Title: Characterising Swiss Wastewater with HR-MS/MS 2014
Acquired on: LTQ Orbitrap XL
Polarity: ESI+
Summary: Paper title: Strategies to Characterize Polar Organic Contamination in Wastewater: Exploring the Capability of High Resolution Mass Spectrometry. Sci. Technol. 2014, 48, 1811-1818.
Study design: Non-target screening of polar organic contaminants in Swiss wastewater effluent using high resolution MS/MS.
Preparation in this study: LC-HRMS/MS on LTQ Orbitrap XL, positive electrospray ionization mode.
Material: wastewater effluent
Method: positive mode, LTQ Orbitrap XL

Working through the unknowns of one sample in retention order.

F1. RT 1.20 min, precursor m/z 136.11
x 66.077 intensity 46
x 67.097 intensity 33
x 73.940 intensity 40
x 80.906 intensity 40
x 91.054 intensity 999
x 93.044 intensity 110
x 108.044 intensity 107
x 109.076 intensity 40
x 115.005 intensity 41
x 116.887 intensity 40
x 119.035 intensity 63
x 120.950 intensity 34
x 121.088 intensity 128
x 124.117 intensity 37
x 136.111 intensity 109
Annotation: No annotation.

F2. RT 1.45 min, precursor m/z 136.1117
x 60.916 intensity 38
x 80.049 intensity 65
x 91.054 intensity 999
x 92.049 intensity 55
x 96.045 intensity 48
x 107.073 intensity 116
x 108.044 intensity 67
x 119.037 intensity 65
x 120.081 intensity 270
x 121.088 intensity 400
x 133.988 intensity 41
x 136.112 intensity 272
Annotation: Unassigned.

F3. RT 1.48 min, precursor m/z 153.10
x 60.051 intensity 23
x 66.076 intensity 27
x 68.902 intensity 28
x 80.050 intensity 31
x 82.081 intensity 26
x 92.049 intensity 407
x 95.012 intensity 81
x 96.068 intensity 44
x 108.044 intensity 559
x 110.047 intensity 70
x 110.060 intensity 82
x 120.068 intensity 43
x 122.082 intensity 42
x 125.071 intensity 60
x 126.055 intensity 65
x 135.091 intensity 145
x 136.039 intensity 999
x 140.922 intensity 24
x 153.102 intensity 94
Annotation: No annotation.

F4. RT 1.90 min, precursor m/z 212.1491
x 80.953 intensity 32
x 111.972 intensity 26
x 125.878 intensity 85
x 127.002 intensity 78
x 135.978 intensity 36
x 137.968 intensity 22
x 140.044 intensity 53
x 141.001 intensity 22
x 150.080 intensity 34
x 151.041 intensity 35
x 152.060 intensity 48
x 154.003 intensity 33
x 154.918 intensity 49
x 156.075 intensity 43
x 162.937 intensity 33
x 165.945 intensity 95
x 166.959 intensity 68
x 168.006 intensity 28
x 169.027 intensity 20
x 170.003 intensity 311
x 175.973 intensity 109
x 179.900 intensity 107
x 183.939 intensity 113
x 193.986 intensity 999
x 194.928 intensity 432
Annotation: Not annotated.

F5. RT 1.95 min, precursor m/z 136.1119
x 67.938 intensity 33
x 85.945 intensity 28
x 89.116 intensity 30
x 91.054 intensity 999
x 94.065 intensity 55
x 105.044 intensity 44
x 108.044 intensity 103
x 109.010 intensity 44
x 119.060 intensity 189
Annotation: Unassigned.

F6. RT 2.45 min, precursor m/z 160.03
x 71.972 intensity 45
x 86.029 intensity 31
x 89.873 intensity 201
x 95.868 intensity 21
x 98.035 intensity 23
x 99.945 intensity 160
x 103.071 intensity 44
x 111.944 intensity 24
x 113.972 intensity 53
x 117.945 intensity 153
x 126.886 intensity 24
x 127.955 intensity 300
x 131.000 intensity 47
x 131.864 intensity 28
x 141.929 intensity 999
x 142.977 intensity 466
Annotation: Likely inorganic or metal-containing ion.

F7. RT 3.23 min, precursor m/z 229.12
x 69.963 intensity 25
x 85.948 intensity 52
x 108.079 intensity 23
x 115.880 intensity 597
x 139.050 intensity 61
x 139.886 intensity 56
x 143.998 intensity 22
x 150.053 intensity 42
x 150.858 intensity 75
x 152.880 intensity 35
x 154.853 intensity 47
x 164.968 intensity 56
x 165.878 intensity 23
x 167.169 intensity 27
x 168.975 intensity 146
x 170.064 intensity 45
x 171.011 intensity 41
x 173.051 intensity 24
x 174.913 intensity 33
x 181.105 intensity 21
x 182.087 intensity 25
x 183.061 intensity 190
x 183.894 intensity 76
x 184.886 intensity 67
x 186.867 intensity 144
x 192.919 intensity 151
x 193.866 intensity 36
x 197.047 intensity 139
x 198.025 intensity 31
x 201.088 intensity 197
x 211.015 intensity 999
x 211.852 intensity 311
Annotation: No confident match or formula.

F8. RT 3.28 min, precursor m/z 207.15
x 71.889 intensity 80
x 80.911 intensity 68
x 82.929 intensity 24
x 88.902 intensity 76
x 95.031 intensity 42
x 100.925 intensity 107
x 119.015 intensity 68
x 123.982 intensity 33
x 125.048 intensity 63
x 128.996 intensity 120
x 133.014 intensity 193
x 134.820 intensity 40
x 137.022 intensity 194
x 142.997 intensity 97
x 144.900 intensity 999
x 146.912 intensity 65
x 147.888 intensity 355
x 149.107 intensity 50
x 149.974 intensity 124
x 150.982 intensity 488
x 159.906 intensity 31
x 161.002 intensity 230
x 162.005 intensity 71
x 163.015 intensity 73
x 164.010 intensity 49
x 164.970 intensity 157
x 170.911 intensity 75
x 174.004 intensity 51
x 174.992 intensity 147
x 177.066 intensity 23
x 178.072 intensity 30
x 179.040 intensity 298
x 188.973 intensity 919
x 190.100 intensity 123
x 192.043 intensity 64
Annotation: No confident match or formula.
